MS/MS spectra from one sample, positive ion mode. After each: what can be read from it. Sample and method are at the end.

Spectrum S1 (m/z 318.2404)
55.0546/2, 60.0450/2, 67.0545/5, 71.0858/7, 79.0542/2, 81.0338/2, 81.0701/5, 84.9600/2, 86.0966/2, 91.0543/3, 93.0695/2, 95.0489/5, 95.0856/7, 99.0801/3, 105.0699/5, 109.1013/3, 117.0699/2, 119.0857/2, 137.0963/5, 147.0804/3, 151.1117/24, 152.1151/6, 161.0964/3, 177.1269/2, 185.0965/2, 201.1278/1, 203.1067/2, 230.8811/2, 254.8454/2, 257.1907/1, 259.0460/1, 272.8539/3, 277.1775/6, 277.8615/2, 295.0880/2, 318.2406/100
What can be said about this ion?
Small ions: 151.1117 C10H15O+, 137.0963 C9H13O+, 117.0699 C9H9+, 109.1013 C8H13+, 105.0699 C8H9+, 95.0856 C7H11+, 95.0489 C6H7O+, 93.0695 C7H9+, 91.0543 C7H7+, 86.0966 C5H12N+, 81.0701 C6H9+, 81.0338 C5H5O+, 79.0542 C6H7+, 71.0858 C5H11+, 67.0545 C5H7+, 60.0450 C2H6NO+, 55.0546 C4H7+. No confident formula. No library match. Elutes at 341 s.

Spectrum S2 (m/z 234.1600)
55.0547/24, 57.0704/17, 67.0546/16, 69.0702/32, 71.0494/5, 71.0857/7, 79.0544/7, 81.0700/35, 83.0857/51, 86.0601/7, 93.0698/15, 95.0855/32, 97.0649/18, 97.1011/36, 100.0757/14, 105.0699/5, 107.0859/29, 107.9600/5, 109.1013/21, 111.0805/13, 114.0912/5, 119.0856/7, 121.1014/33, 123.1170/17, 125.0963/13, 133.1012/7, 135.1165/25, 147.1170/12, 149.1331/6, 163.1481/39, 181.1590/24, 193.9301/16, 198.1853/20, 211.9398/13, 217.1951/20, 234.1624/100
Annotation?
Tentative formulas, best first: C13H20N3O+ 0.51. Top candidate: [M+H]+ of C13H19N3O. Under C13H20N3O+: assigned ions: 163.1481 C12H19+, 149.1331 C11H17+, 147.1170 C11H15+, 135.1165 C10H15+, 133.1012 C10H13+, 125.0963 C8H13O+, 123.1170 C9H15+, 121.1014 C9H13+, 119.0856 C9H11+, 114.0912 C6H12NO+, 111.0805 C7H11O+, 109.1013 C8H13+, 107.0859 C8H11+, 105.0699 C8H9+, 100.0757 C5H10NO+, 97.1011 C7H13+, 97.0649 C6H9O+, 95.0855 C7H11+, 93.0698 C7H9+, 86.0601 C4H8NO+, 83.0857 C6H11+, 81.0700 C6H9+, 79.0544 C6H7+, 71.0857 C5H11+, 71.0494 C4H7O+, 69.0702 C5H9+, 67.0546 C5H7+, 57.0704 C4H9+, 55.0547 C4H7+. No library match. Elutes at 341 s.

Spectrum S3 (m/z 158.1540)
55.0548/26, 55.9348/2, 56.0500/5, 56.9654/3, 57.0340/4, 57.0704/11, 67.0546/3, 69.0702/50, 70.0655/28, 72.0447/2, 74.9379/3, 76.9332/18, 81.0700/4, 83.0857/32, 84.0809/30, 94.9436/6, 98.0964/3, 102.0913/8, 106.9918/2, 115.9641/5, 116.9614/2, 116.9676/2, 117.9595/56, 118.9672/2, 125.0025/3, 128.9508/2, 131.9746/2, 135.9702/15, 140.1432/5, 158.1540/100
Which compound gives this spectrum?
Ion C9H20NO+, likely [M+H]+ of C9H19NO; structure open. Confidence 0.77. Elutes at 342 s.
Peaks:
- 55.0548 C4H7+
- 56.0500 C3H6N+
- 57.0340 C3H5O+
- 57.0704 C4H9+
- 67.0546 C5H7+ (loss of C4H13NO)
- 69.0702 C5H9+ (loss of C4H11NO)
- 70.0655 C4H8N+ (loss of C5H12O)
- 81.0700 C6H9+ (loss of C3H11NO)
- 83.0857 C6H11+ (loss of C3H9NO)
- 84.0809 C5H10N+ (loss of C4H10O)
- 98.0964 C6H12N+ (loss of C3H8O)
- 102.0913 C5H12NO+ (loss of C4H8)
- 140.1432 C9H18N+ (loss of H2O)
- 158.1540 C9H20NO+ precursor

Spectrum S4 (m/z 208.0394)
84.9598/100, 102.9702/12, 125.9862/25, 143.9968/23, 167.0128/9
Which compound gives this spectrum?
Probably not a sample metabolite as such: calcium adduct ion, CaC7H10N3O2+. Confidence 0.80. Elutes at 342 s.

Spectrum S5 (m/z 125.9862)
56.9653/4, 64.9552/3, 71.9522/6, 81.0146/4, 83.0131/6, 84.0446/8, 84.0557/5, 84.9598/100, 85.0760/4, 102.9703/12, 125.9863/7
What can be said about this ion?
Probably not a sample metabolite as such: calcium adduct ion, CaC3H4NO2+. Confidence 0.65. Elutes at 343 s.

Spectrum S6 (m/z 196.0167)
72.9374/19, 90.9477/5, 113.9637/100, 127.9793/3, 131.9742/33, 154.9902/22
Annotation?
Reads as inorganic or metal-containing ion. Confidence 0.80. Elutes at 343 s.

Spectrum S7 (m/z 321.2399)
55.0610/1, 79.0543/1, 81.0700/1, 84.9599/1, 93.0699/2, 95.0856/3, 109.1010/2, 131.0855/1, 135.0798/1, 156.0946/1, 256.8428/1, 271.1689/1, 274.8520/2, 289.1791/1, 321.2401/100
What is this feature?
Best ion formula, uncertain: C18H34NaO3+. A better scan would help confirm this. Confidence 0.83. Elutes at 344 s.
Chance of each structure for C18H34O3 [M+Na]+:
- FA 18:1+1O, CCCCCCCCC1OC1CCCCCCCC(=O)O (38%)
- 12-Oxooctadecanoic acid, CCCCCCC(=O)CCCCCCCCCCC(=O)O (5%)
- 10-Oxooctadecanoic acid, CCCCCCCCC(=O)CCCCCCCCC(=O)O (3%)
- other (54%)
Peaks:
- 79.0543 C6H7+
- 81.0700 C6H9+
- 93.0699 C7H9+
- 95.0856 C7H11+
- 109.1010 C8H13+
- 131.0855 C10H11+
- 135.0798 C9H11O+
- 321.2401 C18H34NaO3+ precursor

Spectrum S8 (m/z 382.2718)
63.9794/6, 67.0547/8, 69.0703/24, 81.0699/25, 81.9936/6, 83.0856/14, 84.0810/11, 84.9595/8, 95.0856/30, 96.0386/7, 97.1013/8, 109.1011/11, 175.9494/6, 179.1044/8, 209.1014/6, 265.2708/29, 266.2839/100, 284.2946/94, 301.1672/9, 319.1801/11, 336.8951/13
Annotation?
Probably SPBP 18:0;O2, C18H40NO5P, as [M+H]+. Confidence 0.76. Elutes at 344 s.
Peaks:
- 67.0547 C5H7+
- 69.0703 C5H9+
- 81.0699 C6H9+
- 83.0856 C6H11+
- 84.0810 C5H10N+
- 95.0856 C7H11+
- 97.1013 C7H13+
- 109.1011 C8H13+
- 284.2946 C18H38NO+ (loss of H3PO4)

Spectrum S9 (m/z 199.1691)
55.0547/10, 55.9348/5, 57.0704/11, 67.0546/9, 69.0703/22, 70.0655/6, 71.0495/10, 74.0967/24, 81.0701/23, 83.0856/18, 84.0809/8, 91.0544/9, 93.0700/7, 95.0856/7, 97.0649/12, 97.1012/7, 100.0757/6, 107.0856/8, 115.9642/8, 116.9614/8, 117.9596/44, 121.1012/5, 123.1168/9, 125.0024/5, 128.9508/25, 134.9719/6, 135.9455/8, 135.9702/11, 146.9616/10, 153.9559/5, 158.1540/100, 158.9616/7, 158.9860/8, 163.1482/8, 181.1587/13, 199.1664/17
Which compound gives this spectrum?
Ion C12H23O2+, likely [M+H]+ of C12H22O2; structure open. Some main peaks are unassigned, so the spectrum may be mixed. Elutes at 345 s.

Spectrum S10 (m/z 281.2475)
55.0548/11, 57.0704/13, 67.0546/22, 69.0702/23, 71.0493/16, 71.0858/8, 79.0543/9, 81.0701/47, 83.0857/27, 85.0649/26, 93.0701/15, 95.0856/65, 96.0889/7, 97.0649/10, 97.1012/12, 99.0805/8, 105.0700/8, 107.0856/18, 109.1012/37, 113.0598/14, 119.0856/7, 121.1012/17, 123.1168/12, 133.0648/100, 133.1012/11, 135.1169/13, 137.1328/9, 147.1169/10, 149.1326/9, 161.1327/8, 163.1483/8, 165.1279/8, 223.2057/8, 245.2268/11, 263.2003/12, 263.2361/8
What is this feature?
Composition C18H33O2+; not identified further. Confidence 1.00. Elutes at 345 s.
Peaks:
- 55.0548 C4H7+
- 57.0704 C4H9+
- 67.0546 C5H7+
- 69.0702 C5H9+
- 71.0493 C4H7O+
- 71.0858 C5H11+
- 79.0543 C6H7+
- 81.0701 C6H9+
- 83.0857 C6H11+
- 85.0649 C5H9O+
- 93.0701 C7H9+
- 95.0856 C7H11+
- 97.0649 C6H9O+
- 97.1012 C7H13+
- 99.0805 C6H11O+
- 105.0700 C8H9+
- 107.0856 C8H11+
- 109.1012 C8H13+
- 113.0598 C6H9O2+
- 119.0856 C9H11+
- 121.1012 C9H13+
- 123.1168 C9H15+
- 133.1012 C10H13+
- 135.1169 C10H15+
- 137.1328 C10H17+
- 147.1169 C11H15+
- 149.1326 C11H17+
- 163.1483 C12H19+
- 165.1279 C11H17O+
- 223.2057 C15H27O+ (loss of C3H6O)
- 245.2268 C18H29+ (loss of 2 H2O)
- 263.2361 C18H31O+ (loss of H2O)

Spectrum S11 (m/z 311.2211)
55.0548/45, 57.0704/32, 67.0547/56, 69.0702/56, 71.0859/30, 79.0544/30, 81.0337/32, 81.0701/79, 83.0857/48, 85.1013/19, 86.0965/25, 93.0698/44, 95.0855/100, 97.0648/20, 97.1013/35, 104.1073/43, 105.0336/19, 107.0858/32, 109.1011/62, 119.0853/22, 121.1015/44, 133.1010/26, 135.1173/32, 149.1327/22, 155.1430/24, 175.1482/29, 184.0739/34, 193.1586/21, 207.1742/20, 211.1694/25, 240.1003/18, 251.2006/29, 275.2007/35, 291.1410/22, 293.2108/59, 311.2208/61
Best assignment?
Mass differences fit H2O to 293.2108, 2 H2O to 275.2007, C2H4O2 to 251.2006. Small ions: 155.1430 C10H19O+, 149.1327 C11H17+, 135.1173 C10H15+, 133.1010 C10H13+, 121.1015 C9H13+, 119.0853 C9H11+, 109.1011 C8H13+, 107.0858 C8H11+, 104.1073 C5H14NO+, 97.1013 C7H13+, 97.0648 C6H9O+, 95.0855 C7H11+, 93.0698 C7H9+, 86.0965 C5H12N+, 85.1013 C6H13+, 83.0857 C6H11+, 81.0701 C6H9+, 81.0337 C5H5O+, 79.0544 C6H7+, 71.0859 C5H11+, 69.0702 C5H9+, 67.0547 C5H7+, 57.0704 C4H9+, 55.0548 C4H7+. No confident formula. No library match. Elutes at 346 s.

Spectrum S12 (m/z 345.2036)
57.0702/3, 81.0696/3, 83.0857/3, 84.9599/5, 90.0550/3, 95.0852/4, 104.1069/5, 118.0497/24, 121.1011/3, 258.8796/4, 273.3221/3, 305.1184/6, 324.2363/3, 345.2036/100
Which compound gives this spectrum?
Best ion formula, uncertain: C19H30NaO4+. Another ion of the same compound would help confirm this. Elutes at 347 s.

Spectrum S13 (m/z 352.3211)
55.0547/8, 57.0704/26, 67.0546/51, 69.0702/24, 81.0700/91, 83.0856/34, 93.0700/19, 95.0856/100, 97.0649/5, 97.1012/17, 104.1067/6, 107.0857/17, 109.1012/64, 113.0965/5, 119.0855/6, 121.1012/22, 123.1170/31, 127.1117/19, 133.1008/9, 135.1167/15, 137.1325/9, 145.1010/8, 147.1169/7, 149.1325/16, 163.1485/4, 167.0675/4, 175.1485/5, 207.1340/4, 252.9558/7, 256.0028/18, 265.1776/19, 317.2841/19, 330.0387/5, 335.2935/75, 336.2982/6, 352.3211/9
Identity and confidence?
Ion C22H42NO2+, likely [M+NH4]+ of C22H38O2; structure open. Class: Fatty Acyls. Confidence 0.90. Elutes at 348 s.
Peaks:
- 55.0547 C4H7+
- 57.0704 C4H9+
- 67.0546 C5H7+
- 69.0702 C5H9+
- 81.0700 C6H9+
- 83.0856 C6H11+
- 93.0700 C7H9+
- 95.0856 C7H11+
- 97.0649 C6H9O+
- 97.1012 C7H13+
- 107.0857 C8H11+
- 109.1012 C8H13+
- 113.0965 C7H13O+
- 119.0855 C9H11+
- 121.1012 C9H13+
- 123.1170 C9H15+
- 127.1117 C8H15O+
- 133.1008 C10H13+
- 135.1167 C10H15+
- 137.1325 C10H17+
- 145.1010 C11H13+
- 147.1169 C11H15+
- 149.1325 C11H17+
- 163.1485 C12H19+
- 175.1485 C13H19+
- 317.2841 C22H37O+ (loss of H2O + NH3)
- 335.2935 C22H39O2+ (loss of NH3)
- 352.3211 C22H42NO2+ precursor

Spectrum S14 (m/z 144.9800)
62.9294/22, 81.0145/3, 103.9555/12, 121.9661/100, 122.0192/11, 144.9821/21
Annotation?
Reads as inorganic or metal-containing ion. A better scan would help confirm this. Confidence 0.78. Elutes at 350 s.

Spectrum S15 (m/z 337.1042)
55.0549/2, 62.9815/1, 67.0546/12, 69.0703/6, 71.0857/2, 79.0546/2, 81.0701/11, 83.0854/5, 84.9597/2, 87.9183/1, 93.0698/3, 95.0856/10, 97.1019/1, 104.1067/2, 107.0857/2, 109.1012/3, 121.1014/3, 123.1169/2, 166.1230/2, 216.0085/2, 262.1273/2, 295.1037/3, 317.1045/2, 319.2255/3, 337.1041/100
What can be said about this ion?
Best ion formula, uncertain: C18H18NaO5+. Confidence 0.77. Elutes at 350 s.
Peaks:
- 55.0549 C4H7+
- 67.0546 C5H7+
- 69.0703 C5H9+
- 71.0857 C5H11+
- 79.0546 C6H7+
- 81.0701 C6H9+
- 83.0854 C6H11+
- 93.0698 C7H9+
- 95.0856 C7H11+
- 97.1019 C7H13+
- 107.0857 C8H11+
- 109.1012 C8H13+
- 121.1014 C9H13+
- 337.1041 C18H18NaO5+ precursor

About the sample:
Organism: Mus musculus
Mass spectrometer: Q Exactive
Sample: health: healthy; method: C18 reverse phase, positive mode, Q Exactive; strain: C57BL/6N; material: serum; extract: methanol-water (4:1); treatment: control (no sleep deprivation)
Title: ONR Primary - plasma
Tags: sleep, GNPS, plasma, metabolomics
